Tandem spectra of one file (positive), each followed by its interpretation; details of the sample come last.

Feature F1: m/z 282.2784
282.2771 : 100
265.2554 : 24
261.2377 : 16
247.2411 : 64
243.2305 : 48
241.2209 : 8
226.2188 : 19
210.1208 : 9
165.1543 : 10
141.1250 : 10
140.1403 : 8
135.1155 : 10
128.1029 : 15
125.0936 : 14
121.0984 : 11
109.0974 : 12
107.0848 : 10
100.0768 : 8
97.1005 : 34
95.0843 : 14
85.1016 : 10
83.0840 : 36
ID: Ion formula C18H36NO+; adduct and structure open. Elutes at 384 s.

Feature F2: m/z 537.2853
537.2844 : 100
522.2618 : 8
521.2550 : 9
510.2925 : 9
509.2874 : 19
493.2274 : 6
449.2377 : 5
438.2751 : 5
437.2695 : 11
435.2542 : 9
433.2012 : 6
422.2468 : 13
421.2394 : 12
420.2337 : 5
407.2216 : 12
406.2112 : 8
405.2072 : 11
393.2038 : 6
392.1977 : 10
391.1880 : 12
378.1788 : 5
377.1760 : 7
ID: Tentative composition C33H37N4O3+. This scan alone may not settle the call. Estimated probability 0.73. Elutes at 384 s.
Peaks: m/z 537.2844 C33H37N4O3+ (precursor); m/z 509.2874 C32H37N4O2+ loss of CO; m/z 437.2695 C31H35NO+•; m/z 435.2542 C31H33NO+•; m/z 422.2468 C30H32NO+ loss of C3H5N3O2; m/z 406.2112 C24H28N3O3+ loss of C9H9N; m/z 405.2072 C29H27NO+•; m/z 393.2038 C26H25N4+ loss of C7H12O3; m/z 392.1977 C28H26NO+ loss of C5H11N3O2; m/z 391.1880 C26H23N4+ loss of C7H14O3; m/z 378.1788 C22H24N3O3+ loss of C11H13N; m/z 377.1760 C27H23NO+•

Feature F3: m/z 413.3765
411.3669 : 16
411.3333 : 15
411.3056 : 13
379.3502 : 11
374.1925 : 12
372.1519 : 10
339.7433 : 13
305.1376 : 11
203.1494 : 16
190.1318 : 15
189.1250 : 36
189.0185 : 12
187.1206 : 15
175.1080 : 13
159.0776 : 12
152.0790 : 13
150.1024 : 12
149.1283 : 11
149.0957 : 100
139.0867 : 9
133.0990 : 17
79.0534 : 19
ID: Tentative composition C29H49O+. Some main peaks are unassigned, so the spectrum may be mixed. Elutes at 385 s.

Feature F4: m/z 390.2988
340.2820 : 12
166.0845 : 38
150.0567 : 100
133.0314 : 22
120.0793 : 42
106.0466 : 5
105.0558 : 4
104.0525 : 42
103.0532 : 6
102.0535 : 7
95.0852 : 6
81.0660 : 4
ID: Tentative composition C24H40NO3+. This scan alone may not settle the call. Some main peaks are unassigned, so the spectrum may be mixed. Elutes at 389 s.

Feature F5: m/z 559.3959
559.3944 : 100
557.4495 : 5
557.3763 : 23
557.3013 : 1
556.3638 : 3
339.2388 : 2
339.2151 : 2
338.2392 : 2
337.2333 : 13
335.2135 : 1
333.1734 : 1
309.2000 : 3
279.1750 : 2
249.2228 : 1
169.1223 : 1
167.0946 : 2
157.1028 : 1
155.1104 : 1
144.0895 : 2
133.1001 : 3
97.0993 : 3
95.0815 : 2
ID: Tentative composition C32H56NaO6+. Elutes at 389 s.

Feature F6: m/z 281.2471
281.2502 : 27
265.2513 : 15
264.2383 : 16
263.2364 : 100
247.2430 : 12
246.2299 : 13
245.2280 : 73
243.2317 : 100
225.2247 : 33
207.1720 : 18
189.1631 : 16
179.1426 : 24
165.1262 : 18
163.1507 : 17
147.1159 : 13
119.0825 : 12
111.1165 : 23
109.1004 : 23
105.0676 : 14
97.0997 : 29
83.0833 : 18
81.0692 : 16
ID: Ion formula C18H33O2+; adduct and structure open. Elutes at 390 s.

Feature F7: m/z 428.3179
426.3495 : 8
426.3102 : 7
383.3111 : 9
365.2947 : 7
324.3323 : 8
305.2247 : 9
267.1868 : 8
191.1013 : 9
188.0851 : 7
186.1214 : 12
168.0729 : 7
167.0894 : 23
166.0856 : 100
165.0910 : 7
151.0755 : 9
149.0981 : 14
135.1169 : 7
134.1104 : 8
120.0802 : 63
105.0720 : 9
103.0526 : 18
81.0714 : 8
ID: Low-mass fragments fit 166.0856 C9H12NO2+, 120.0802 C8H10N+. Tentative formulas, best first: C24H46NO3S+, score 0.10. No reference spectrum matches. Elutes at 391 s.

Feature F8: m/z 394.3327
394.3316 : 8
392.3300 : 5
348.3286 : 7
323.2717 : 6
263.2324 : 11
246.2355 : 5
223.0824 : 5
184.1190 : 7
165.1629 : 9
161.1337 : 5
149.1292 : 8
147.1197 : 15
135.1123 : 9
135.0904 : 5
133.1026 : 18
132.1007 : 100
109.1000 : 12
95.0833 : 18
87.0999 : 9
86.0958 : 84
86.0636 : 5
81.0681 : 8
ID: A weak lead: FA 18:2 amide of leucine, C24H43NO3, [M+H]+. This scan alone may not settle the call. Estimated probability 0.52. Elutes at 392 s.
Peaks: m/z 394.3316 C24H44NO3+ (precursor); m/z 323.2717 C24H35+ loss of H9NO3; m/z 165.1629 C12H21+; m/z 132.1007 C6H14NO2+; m/z 109.1000 C8H13+; m/z 86.0958 C5H12N+

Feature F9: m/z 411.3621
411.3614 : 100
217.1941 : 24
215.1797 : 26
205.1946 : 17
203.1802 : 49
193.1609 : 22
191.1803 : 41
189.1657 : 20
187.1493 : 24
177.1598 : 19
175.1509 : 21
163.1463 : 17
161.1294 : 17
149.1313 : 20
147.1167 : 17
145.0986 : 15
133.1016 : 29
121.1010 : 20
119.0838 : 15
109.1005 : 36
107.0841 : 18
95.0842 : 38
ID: Ion formula C29H47O+; adduct and structure open. This scan alone may not settle the call. Elutes at 392 s.

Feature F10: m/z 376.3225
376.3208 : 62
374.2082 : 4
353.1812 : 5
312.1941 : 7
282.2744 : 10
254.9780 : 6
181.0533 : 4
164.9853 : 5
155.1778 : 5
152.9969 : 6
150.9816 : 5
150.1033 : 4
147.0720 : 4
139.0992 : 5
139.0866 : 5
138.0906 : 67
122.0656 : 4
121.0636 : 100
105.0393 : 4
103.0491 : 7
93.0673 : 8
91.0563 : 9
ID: Low-mass fragments fit 138.0906 C8H12NO+, 103.0491 C3H7N2O2+. No formula scored well. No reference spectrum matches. Elutes at 394 s.

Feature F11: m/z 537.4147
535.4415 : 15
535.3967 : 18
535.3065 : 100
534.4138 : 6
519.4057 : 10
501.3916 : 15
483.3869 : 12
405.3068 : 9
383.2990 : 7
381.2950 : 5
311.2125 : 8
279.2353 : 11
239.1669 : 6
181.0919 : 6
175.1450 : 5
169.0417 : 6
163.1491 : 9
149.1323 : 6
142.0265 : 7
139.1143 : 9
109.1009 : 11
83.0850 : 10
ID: Tentative composition C32H57O6+. Some main peaks are unassigned, so the spectrum may be mixed. Elutes at 399 s.

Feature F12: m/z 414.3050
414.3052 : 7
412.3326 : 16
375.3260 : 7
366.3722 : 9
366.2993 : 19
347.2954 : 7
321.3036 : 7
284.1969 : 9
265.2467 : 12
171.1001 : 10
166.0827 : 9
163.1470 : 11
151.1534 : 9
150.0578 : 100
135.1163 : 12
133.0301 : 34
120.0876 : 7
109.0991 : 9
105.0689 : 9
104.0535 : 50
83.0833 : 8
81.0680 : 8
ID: A weak lead: FA 18:1 amide of methionine, C23H43NO3S, [M+H]+. This scan alone may not settle the call. Estimated probability 0.51. Elutes at 399 s.
Peaks: m/z 414.3052 C23H44NO3S+ (precursor); m/z 366.2993 C22H40NO3+ loss of CH4S; m/z 347.2954 C20H43O2S+ loss of C3HNO; m/z 171.1001 C9H15O3+; m/z 163.1470 C12H19+; m/z 150.0578 C5H12NO2S+; m/z 135.1163 C10H15+; m/z 133.0301 C5H9O2S+; m/z 105.0689 C8H9+

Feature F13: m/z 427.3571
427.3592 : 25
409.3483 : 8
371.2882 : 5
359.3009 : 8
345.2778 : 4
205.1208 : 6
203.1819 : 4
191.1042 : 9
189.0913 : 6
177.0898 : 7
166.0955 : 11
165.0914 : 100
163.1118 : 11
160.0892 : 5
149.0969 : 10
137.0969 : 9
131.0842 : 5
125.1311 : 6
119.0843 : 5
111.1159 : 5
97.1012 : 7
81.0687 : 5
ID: C29H47O2+; most likely C29H46O2 as [M+H]+. No structure assigned. Elutes at 403 s.

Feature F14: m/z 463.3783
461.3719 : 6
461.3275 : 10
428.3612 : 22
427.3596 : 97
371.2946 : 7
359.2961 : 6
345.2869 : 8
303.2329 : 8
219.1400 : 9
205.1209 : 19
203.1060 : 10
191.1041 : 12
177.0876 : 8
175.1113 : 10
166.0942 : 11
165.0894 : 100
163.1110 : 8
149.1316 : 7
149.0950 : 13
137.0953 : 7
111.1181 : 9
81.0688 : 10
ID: [M+H]+ of C29H50O4; a weak lead is Cc1c(C)c2c(c(C)c1O)CCC(C)(CCCC(C)CCCC(C)(O)CCCC(C)(C)O)O2 or something close to it. Class: Prenol lipids. Estimated probability 0.51. Elutes at 404 s.
Structure candidates for C29H50O4 [M+H]+, most likely first: Cc1c(C)c2c(c(C)c1O)CCC(C)(CCCC(C)CCCC(C)(O)CCCC(C)(C)O)O2 0.37; CC1=C(C)C(=O)C(CCC(C)(O)CCCC(C)CCCC(C)CCCC(C)(C)O)=C(C)C1=O 0.10; Cc1c(C)c2c(c(C)c1O)CCC(C)(CCCC(C)CC(O)CC(C)CCCC(C)(C)O)O2 0.09; Cc1c(C)c2c(c(C)c1O)CC(O)C(C)(CCCC(C)CCCC(C)CCCC(C)CO)O2 (in silico) 0.04; none of these 0.40
Peaks: m/z 205.1209 C13H17O2+; m/z 203.1060 C13H15O2+; m/z 175.1113 C12H15O+; m/z 165.0894 C10H13O2+; m/z 163.1110 C11H15O+; m/z 149.1316 C11H17+; m/z 149.0950 C10H13O+; m/z 137.0953 C9H13O+; m/z 81.0688 C6H9+

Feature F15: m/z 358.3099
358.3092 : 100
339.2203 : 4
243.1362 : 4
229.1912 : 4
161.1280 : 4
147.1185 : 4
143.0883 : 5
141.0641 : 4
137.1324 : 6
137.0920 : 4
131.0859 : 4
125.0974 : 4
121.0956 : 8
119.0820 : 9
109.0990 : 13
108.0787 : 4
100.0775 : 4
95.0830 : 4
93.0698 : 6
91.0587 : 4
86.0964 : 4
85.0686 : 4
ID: Tentative composition C24H40NO+. Another ion of the same compound would help confirm this. Elutes at 405 s.

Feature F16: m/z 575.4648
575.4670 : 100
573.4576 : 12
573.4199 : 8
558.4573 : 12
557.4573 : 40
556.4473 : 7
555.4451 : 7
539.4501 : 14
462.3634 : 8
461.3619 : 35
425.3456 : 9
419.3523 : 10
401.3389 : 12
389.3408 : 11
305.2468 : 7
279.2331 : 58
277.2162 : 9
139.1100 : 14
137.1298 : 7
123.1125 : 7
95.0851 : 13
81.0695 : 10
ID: Low-mass fragments fit 95.0851 C7H11+, 81.0695 C6H9+. No formula scored well. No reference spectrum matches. Elutes at 406 s.

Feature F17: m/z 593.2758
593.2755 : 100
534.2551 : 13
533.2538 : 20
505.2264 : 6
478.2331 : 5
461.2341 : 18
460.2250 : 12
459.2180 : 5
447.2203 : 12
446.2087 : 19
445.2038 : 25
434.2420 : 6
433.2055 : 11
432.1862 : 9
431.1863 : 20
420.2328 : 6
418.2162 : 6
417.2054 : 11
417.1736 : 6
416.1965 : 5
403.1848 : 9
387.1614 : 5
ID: Tentative composition C35H37N4O5+. This scan alone may not settle the call. Elutes at 406 s.

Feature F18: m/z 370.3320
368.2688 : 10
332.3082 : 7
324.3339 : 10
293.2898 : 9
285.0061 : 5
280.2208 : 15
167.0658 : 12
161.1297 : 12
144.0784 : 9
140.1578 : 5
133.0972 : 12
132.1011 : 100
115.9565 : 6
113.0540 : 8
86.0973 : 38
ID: Tentative composition C22H44NO3+. Estimated probability 0.71. Elutes at 406 s.
Peaks: m/z 132.1011 C6H14NO2+

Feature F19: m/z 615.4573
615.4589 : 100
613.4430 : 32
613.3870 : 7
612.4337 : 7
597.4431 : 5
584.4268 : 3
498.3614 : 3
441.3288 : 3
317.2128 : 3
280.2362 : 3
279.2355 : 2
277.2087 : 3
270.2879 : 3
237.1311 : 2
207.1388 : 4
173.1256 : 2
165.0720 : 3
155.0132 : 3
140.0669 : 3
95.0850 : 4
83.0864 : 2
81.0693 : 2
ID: Tentative composition C36H64NaO6+. This scan alone may not settle the call. Elutes at 407 s.

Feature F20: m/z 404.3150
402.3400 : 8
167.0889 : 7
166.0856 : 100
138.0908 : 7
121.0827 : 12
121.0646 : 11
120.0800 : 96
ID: Likely Phe-C16:0, CCCCCCCCCCCCCCCC(=O)NC(Cc1ccccc1)C(=O)O or a close isomer (C25H41NO3, [M+H]+). Class: Carboxylic acids and derivatives. Estimated probability 0.87. Elutes at 408 s.
Structure candidates for C25H41NO3 [M+H]+, most likely first: Phe-C16:0, CCCCCCCCCCCCCCCC(=O)NC(Cc1ccccc1)C(=O)O 0.87; none of these 0.13
Peaks: m/z 166.0856 C9H12NO2+; m/z 138.0908 C8H12NO+; m/z 121.0646 C8H9O+; m/z 120.0800 C8H10N+

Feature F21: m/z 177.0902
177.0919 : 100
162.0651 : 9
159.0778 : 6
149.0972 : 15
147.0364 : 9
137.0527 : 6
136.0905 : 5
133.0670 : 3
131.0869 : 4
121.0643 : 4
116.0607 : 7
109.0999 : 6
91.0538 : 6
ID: Losses from the precursor: H2O to 159.0778. Low-mass fragments fit 121.0643 C8H9O+, 91.0538 C7H7+. No formula scored well. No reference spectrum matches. Elutes at 411 s.

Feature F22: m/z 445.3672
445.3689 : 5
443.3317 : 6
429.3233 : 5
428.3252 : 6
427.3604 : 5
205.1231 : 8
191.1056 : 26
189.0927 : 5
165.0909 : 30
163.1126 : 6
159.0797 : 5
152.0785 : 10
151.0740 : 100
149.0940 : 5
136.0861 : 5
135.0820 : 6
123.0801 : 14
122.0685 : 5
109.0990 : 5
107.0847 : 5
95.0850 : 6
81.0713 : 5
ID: Ion formula C29H49O3+; adduct and structure open. Class: Prenol lipids. This scan alone may not settle the call. Estimated probability 0.98. Elutes at 413 s.
Structure candidates for C29H48O3 [M+H]+, most likely first: Cc1c(C)c2c(c(C)c1O)CC(=O)C(C)(CCCC(C)CCCC(C)CCCC(C)C)O2 0.08; Cc1c(C)c2c(c(C)c1O)CCC(C)(CCCC(C)CCCC(C)CCCC1(C)CO1)O2 (in silico) 0.06; Cc1c(C)c2c(c(C)c1O)CCC(C)(CCCC(C)CCCC(C)CCC1OC1(C)C)O2 (in silico) 0.03; none of these 0.83
Peaks: m/z 445.3689 C29H49O3+ (precursor); m/z 191.1056 C12H15O2+; m/z 165.0909 C10H13O2+; m/z 159.0797 C11H11O+; m/z 151.0740 C9H11O2+; m/z 123.0801 C8H11O+; m/z 107.0847 C8H11+; m/z 95.0850 C7H11+

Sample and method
Organism or sample type: Homo sapiens
MS platform: maXis
Run details: clinical group: healthy; method: reverse phase C18, ESI positive, maXis II; extract: methanol-water (1:1); material: feces
Project: twin study
